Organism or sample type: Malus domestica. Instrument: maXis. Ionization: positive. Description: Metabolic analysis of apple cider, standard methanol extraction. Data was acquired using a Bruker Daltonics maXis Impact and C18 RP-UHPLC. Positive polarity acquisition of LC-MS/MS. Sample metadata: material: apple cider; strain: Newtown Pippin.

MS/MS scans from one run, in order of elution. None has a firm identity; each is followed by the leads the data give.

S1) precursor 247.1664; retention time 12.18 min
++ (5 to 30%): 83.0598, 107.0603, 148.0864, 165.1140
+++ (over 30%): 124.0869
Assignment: Tentative composition C12H19N6+.
Peaks: 83.0598: C4H7N2+ (C8H12N4 lost); 107.0603: C6H7N2+ (C6H12N4 lost); 124.0869: C6H10N3+ (C6H9N3 lost); 148.0864: C8H10N3+ (C4H9N3 lost); 165.1140: C8H13N4+ (C4H6N2 lost)

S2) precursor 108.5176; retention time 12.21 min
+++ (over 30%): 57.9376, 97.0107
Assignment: Likely inorganic or metal-containing ion. This scan alone may not settle the call.

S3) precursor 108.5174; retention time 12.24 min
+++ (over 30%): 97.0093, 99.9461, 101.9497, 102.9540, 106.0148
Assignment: Likely inorganic or metal-containing ion. This scan alone may not settle the call.
